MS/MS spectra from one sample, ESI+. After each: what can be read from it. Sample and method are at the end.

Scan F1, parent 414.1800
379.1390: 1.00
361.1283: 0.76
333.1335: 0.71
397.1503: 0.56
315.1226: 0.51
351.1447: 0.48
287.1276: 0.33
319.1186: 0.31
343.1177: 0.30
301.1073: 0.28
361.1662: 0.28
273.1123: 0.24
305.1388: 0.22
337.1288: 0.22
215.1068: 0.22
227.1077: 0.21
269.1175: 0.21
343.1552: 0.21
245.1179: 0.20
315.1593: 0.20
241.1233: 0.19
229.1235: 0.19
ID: Reads as metal adduct ion. Observed at 4.4 min.

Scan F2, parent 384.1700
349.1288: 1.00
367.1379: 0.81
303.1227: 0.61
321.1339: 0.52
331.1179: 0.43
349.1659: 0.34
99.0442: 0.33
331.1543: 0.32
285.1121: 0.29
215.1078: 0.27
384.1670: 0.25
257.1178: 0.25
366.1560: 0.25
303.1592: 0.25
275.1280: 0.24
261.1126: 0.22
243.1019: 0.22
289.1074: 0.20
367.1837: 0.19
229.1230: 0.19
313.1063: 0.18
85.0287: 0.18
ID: Reads as metal adduct ion. Observed at 4.5 min.

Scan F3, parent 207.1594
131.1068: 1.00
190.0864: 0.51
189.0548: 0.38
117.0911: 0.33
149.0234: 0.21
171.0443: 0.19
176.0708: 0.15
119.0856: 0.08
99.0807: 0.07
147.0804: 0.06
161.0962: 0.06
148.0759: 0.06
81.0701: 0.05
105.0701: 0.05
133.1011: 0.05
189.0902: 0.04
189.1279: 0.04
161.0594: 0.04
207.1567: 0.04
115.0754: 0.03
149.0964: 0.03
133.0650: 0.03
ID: Ion C10H23O4+, likely [M+H]+ of C10H22O4; structure open. Observed at 4.5 min.

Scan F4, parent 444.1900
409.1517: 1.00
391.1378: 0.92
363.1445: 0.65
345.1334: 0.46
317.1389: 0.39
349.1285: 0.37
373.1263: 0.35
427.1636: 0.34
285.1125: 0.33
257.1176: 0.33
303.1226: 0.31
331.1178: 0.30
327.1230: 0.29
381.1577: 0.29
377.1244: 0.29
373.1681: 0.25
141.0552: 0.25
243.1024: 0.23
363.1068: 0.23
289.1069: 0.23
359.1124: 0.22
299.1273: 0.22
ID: Mass differences fit NH3 to 427.1636, H2O + NH3 to 409.1517. Small ions: 141.0552 C7H9O3+. Formula: undetermined. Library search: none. Observed at 4.5 min.

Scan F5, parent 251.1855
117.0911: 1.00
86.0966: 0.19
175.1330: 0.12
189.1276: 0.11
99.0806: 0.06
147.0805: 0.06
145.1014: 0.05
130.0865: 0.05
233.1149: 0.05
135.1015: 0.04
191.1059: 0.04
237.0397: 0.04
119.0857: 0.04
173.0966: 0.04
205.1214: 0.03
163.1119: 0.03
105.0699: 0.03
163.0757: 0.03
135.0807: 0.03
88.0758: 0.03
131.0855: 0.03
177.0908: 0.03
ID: Small ions: 117.0911 C6H13O2+, 86.0966 C5H12N+. Formula: undetermined. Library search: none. Observed at 4.5 min.

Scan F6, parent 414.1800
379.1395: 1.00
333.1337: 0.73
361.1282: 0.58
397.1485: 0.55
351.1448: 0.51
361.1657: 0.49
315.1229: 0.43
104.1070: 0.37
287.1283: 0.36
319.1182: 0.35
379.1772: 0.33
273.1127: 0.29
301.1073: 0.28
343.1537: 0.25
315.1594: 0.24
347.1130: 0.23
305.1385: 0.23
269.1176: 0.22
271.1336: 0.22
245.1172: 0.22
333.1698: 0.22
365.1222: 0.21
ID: Reads as metal adduct ion. Observed at 4.7 min.

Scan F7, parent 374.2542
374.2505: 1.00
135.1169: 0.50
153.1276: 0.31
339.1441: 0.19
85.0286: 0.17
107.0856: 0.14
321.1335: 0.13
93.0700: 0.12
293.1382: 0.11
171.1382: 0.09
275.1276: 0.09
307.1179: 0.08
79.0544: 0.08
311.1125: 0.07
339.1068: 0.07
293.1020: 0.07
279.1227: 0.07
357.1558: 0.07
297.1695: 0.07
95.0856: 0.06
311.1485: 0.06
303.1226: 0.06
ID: Small ions: 171.1382 C10H19O2+, 153.1276 C10H17O+, 135.1169 C10H15+, 107.0856 C8H11+, 95.0856 C7H11+, 93.0700 C7H9+, 85.0286 C4H5O2+, 79.0544 C6H7+. Formula: undetermined. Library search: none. Observed at 4.8 min.

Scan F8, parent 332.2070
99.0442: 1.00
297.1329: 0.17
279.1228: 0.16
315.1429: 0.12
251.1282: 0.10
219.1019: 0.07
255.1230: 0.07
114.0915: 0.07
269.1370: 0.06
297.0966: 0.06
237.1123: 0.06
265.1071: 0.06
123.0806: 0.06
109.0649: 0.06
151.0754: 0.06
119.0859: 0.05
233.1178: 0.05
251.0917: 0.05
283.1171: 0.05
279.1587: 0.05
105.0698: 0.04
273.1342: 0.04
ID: Composition C16H30NO6+; not identified further. This scan alone may not settle the call. Observed at 4.8 min.
Peak assignments: m/z 279.1587 C16H23O4+ (2 H2O + NH3 lost) | m/z 273.1342 C13H21O6+ (C3H9N lost) | m/z 255.1230 C13H19O5+ (C3H11NO lost) | m/z 251.1282 C14H19O4+ (C2H11NO2 lost) | m/z 237.1123 C13H17O4+ (C3H13NO2 lost) | m/z 233.1178 C14H17O3+ (C2H13NO3 lost) | m/z 219.1019 C13H15O3+ | m/z 151.0754 C9H11O2+ | m/z 123.0806 C8H11O+ | m/z 119.0859 C9H11+ | m/z 109.0649 C7H9O+ | m/z 105.0698 C8H9+ | m/z 99.0442 C5H7O2+

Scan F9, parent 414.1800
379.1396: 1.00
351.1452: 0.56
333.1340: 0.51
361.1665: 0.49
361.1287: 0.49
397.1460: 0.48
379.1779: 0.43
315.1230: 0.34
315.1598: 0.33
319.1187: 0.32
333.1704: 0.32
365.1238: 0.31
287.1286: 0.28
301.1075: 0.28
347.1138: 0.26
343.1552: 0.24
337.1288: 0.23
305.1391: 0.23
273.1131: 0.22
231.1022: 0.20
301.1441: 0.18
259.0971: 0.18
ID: Reads as metal adduct ion. Observed at 5.1 min.

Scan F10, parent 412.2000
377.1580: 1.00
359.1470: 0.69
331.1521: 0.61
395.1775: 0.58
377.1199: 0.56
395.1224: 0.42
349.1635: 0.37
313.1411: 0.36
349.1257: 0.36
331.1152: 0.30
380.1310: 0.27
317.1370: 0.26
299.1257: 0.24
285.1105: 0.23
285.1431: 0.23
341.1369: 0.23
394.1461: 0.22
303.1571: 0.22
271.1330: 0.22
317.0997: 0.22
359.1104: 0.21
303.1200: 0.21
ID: Formula: undetermined. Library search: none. Observed at 5.2 min.

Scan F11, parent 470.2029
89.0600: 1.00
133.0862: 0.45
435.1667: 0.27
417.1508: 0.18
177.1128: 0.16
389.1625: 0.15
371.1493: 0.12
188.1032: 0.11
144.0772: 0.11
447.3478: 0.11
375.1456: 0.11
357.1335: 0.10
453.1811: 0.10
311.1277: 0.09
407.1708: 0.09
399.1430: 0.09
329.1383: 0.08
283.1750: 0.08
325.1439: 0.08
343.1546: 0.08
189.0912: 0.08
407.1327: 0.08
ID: Ion C22H32NO10+, likely [M+NH4]+ of C22H28O10; structure open. Observed at 5.4 min.
Peak assignments: m/z 435.1667 C22H27O9+ (H2O + NH3 lost) | m/z 407.1708 C21H27O8+ (CH5NO2 lost) | m/z 399.1430 C22H23O7+ (H9NO3 lost) | m/z 371.1493 C21H23O6+ (CH9NO4 lost) | m/z 357.1335 C20H21O6+ | m/z 343.1546 C20H23O5+ | m/z 329.1383 C19H21O5+ | m/z 325.1439 C20H21O4+ | m/z 311.1277 C19H19O4+ | m/z 283.1750 C12H27O7+ | m/z 189.0912 C12H13O2+ | m/z 177.1128 C8H17O4+ | m/z 133.0862 C6H13O3+ | m/z 89.0600 C4H9O2+

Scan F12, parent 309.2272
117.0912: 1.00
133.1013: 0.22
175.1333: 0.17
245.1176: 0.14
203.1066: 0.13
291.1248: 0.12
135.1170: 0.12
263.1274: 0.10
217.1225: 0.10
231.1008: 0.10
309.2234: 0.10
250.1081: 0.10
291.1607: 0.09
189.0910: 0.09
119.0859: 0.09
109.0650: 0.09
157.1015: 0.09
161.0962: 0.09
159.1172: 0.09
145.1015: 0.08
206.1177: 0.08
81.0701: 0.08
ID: Tentative composition C15H33O6+. Observed at 5.5 min.
Possible structures for C15H32O6 [M+H]+ (probability): 0.21 PPG (5), CC(O)COC(C)COC(C)COC(C)COC(C)CO | 0.05 CC(O)COC(C)COCC(C)OCC(C)OCC(C)O | 0.04 CC(O)COCC(C)OC(C)COCC(C)OC(C)CO | 0.70 none of these
Peak assignments: m/z 175.1333 C9H19O3+ | m/z 161.0962 C11H13O+ | m/z 159.1172 C12H15+ | m/z 157.1015 C12H13+ | m/z 145.1015 C11H13+ | m/z 135.1170 C10H15+ | m/z 133.1013 C10H13+ | m/z 119.0859 C9H11+ | m/z 117.0912 C6H13O2+ | m/z 109.0650 C7H9O+ | m/z 81.0701 C6H9+

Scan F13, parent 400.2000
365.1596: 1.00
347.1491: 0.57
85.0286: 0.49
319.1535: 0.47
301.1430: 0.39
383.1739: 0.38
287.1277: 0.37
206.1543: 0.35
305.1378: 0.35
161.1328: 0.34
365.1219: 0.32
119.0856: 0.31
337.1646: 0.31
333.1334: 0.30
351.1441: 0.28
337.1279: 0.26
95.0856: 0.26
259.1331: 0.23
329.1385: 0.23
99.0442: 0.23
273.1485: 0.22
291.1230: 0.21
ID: Mass differences fit NH3 to 383.1739. Small ions: 161.1328 C12H17+, 119.0856 C9H11+, 99.0442 C5H7O2+, 95.0856 C7H11+, 85.0286 C4H5O2+. Formula: undetermined. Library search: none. Observed at 5.6 min.

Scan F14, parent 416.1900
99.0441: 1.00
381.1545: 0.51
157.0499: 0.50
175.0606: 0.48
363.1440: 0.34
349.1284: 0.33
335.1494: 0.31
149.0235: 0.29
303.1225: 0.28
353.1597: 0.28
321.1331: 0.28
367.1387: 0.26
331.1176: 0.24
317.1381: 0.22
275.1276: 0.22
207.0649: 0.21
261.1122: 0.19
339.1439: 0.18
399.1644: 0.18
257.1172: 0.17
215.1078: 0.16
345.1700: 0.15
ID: Ion C19H30NO9+, likely [M+NH4]+ of C19H26O9; structure open. Observed at 5.6 min.
Peak assignments: m/z 399.1644 C19H27O9+ (NH3 lost) | m/z 381.1545 C19H25O8+ (H2O + NH3 lost) | m/z 367.1387 C18H23O8+ (CH7NO lost) | m/z 363.1440 C19H23O7+ (2 H2O + NH3 lost) | m/z 353.1597 C18H25O7+ (CH5NO2 lost) | m/z 349.1284 C18H21O7+ (CH9NO2 lost) | m/z 339.1439 C17H23O7+ (C2H7NO2 lost) | m/z 335.1494 C18H23O6+ (CH7NO3 lost) | m/z 331.1176 C18H19O6+ (CH11NO3 lost) | m/z 321.1331 C17H21O6+ (C2H9NO3 lost) | m/z 317.1381 C18H21O5+ (CH9NO4 lost) | m/z 303.1225 C17H19O5+ | m/z 275.1276 C16H19O4+ | m/z 257.1172 C16H17O3+ | m/z 215.1078 C14H15O2+ | m/z 207.0649 C11H11O4+ | m/z 175.0606 C7H11O5+ | m/z 157.0499 C7H9O4+ | m/z 149.0235 C8H5O3+ | m/z 99.0441 C5H7O2+

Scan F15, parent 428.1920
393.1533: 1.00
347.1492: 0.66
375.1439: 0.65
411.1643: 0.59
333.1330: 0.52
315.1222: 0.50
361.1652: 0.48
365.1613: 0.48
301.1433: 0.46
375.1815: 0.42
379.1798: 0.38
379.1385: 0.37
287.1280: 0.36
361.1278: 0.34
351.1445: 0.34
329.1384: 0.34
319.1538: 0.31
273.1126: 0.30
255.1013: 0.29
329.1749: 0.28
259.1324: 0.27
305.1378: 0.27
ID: Ion C20H30NO9+, likely [M+NH4]+ of C20H26O9; structure open. Observed at 5.7 min.
Peak assignments: m/z 411.1643 C20H27O9+ (NH3 lost) | m/z 379.1385 C19H23O8+ (CH7NO lost) | m/z 375.1439 C20H23O7+ (2 H2O + NH3 lost) | m/z 361.1278 C19H21O7+ (CH9NO2 lost) | m/z 351.1445 C18H23O7+ (C2H7NO2 lost) | m/z 347.1492 C19H23O6+ (CH7NO3 lost) | m/z 333.1330 C18H21O6+ (C2H9NO3 lost) | m/z 329.1384 C19H21O5+ (CH9NO4 lost) | m/z 319.1538 C18H23O5+ | m/z 315.1222 C18H19O5+ | m/z 305.1378 C17H21O5+ | m/z 301.1433 C18H21O4+ | m/z 287.1280 C17H19O4+ | m/z 259.1324 C16H19O3+

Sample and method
Source given for the study: environmental samples
MS platform: Q Exactive
This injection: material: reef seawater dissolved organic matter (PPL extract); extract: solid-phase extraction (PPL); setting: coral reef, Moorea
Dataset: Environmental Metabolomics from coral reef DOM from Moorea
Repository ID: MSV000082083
